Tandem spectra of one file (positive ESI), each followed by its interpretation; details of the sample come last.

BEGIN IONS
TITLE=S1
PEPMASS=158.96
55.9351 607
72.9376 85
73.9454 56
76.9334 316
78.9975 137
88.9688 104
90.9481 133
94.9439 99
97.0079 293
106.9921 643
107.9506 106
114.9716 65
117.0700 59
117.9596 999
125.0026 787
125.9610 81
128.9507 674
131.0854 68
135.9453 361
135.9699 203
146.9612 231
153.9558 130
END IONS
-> Probably not a sample metabolite as such: calcium adduct ion, CaC4H2NO2Na+. Observed at 316 s.

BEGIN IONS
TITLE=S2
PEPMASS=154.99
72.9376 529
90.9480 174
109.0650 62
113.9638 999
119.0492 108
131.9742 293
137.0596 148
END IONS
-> Likely inorganic or metal-containing ion. Observed at 317 s.

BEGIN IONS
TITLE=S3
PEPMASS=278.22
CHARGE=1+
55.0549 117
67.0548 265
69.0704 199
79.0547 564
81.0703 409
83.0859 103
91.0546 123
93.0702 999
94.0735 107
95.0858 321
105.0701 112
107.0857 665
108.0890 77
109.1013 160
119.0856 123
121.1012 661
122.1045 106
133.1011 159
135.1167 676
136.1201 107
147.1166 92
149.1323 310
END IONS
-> Ion formula C18H29O2+; adduct and structure open. The selected precursor is its M+1 isotope peak. Observed at 318 s.

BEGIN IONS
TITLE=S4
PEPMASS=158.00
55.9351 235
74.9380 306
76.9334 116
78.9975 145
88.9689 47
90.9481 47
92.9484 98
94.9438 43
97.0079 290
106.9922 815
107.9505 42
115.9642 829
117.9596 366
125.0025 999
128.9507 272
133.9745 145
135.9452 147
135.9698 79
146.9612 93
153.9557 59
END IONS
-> Likely inorganic or metal-containing ion. A better scan would help confirm this. Observed at 318 s.

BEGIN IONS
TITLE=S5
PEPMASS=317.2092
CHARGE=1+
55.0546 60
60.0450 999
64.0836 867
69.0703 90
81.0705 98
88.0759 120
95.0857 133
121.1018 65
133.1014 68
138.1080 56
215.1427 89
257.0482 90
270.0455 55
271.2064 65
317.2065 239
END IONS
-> Small ions: 133.1014 C10H13+, 95.0857 C7H11+, 88.0759 C4H10NO+, 81.0705 C6H9+, 69.0703 C5H9+, 60.0450 C2H6NO+, 55.0546 C4H7+. Observed at 318 s.

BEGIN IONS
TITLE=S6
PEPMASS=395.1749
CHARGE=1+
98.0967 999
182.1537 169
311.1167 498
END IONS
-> Small ions: 98.0967 C6H12N+. Observed at 318 s.

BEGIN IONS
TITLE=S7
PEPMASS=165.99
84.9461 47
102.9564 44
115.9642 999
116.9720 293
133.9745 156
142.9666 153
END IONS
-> Likely inorganic or metal-containing ion. Observed at 319 s.

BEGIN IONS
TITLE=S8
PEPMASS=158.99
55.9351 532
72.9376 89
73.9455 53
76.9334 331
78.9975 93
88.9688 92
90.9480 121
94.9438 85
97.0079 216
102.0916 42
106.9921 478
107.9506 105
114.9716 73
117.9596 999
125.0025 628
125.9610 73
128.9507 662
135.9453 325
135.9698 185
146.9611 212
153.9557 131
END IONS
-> Likely inorganic or metal-containing ion. Observed at 319 s.

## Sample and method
Organism or sample type: Euphorbiaceae
MS platform: Q-Exactive Plus
Preparation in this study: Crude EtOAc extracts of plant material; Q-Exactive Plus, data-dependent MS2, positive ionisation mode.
Extract: ethyl acetate
Setting: New Caledonia
Method: Q-Exactive Plus, ddMS2, positive mode
Material: plant crude extract
Data set: New Caledonian Euphorbiaceae part1
Tags: euphorbiaceae, new-caledonia
Repository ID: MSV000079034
